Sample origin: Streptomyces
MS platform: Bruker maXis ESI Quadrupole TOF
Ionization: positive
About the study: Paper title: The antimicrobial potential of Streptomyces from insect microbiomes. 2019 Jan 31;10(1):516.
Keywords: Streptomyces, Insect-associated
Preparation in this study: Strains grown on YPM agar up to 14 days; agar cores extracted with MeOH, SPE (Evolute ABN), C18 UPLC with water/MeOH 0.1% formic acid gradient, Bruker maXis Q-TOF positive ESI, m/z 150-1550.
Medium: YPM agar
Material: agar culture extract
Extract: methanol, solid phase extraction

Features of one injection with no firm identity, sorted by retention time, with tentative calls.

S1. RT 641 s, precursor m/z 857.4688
615.2845 12 C34H39N4O7+
616.2879 6
714.3720 3
772.4196 23 C44H58N3O9+
773.4235 12
774.4359 4 C44H60N3O9+
799.4332 6 C45H59N4O9+
839.4578 4 C48H63N4O9+
857.4717 100 precursor
Best ion formula, uncertain: C48H65N4O10+. Another ion of the same compound would help confirm this. Estimated probability 0.51.

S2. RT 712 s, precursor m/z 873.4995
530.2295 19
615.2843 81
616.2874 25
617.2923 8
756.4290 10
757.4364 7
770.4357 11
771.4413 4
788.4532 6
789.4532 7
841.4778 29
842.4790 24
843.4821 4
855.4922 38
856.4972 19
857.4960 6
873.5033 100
Neutral losses: H2O to 855.4922, CH4O to 841.4778. No formula scored well. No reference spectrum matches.

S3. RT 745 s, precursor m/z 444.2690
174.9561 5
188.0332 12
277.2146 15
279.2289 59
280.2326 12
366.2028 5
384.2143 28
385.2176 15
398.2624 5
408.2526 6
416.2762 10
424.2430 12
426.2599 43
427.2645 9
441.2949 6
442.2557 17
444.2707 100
Neutral losses: H2O to 426.2599, CO to 416.2762, 2 H2O to 408.2526. Formula candidates: C21H38N3O7+ (86% of fragment height). Top candidate: [M+H]+ of C21H37N3O7. Under C21H38N3O7+: main product ions: 426.2599 C21H36N3O6+, 416.2762 C20H38N3O6+, 408.2526 C21H34N3O5+, 398.2624 C20H36N3O5+, 384.2143 C18H30N3O6+, 366.2028 C18H28N3O5+, 279.2289 C13H31N2O4+, 188.0332 C10H6NO3+. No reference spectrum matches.

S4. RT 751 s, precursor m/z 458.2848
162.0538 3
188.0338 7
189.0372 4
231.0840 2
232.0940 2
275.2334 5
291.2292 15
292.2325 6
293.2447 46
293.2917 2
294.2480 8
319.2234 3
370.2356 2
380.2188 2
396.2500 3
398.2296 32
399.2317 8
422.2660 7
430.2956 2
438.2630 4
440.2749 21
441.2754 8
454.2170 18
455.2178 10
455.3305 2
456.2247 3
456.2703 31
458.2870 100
Neutral losses: H2O to 440.2749, 2 H2O to 422.2660. No formula scored well. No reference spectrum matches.

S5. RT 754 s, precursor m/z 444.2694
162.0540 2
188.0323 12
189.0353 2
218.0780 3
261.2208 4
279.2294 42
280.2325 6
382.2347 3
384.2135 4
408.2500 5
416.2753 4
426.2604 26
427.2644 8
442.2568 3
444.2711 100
Neutral losses: H2O to 426.2604, CO to 416.2753, 2 H2O to 408.2500. Formula candidates: C21H38N3O7+ (86% of fragment height). Top candidate: [M+H]+ of C21H37N3O7. Under C21H38N3O7+: fragments: 426.2604 C21H36N3O6+, 416.2753 C20H38N3O6+, 408.2500 C21H34N3O5+, 384.2135 C18H30N3O6+, 382.2347 C19H32N3O5+, 218.0780 C7H12N3O5+, 162.0540 C9H8NO2+. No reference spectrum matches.

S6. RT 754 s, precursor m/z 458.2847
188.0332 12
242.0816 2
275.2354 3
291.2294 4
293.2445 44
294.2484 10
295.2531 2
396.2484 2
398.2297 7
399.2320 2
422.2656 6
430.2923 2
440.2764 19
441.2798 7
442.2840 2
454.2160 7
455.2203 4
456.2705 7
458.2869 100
Neutral losses: H2O to 440.2764, 2 H2O to 422.2656. No formula scored well. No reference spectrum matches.

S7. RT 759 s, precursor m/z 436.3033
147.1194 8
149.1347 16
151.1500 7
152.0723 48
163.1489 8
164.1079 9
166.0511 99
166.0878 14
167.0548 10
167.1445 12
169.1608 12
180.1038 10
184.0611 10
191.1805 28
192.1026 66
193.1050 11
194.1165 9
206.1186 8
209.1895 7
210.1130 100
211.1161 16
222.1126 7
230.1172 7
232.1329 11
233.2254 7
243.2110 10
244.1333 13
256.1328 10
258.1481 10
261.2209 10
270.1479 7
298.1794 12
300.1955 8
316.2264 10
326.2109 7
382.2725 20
Neutral losses: 3 H2O to 382.2725. Formula candidates: C25H42NO5+ (89% of fragment height). Under C25H42NO5+: peaks explained: 316.2264 C20H30NO2+, 261.2209 C18H29O+, 243.2110 C18H27+, 233.2254 C17H29+, 232.1329 C14H18NO2+, 230.1172 C14H16NO2+, 222.1126 C12H16NO3+, 210.1130 C11H16NO3+, 209.1895 C14H25O+, 206.1186 C12H16NO2+, 194.1165 C11H16NO2+, 192.1026 C11H14NO2+, 191.1805 C14H23+, 184.0611 C8H10NO4+, 180.1038 C10H14NO2+, 169.1608 C11H21O+, 167.1445 C11H19O+, 166.0878 C9H12NO2+, 166.0511 C8H8NO3+, 164.1079 C10H14NO+, 163.1489 C12H19+, 152.0723 C8H10NO2+, 151.1500 C11H19+, 149.1347 C11H17+. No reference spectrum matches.

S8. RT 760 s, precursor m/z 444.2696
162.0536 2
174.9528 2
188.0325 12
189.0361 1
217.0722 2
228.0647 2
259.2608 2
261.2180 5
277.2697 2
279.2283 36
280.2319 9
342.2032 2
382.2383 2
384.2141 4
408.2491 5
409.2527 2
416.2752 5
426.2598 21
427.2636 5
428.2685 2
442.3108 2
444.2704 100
Neutral losses: H2O to 426.2598, CO to 416.2752, 2 H2O to 408.2491. No formula scored well. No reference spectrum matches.
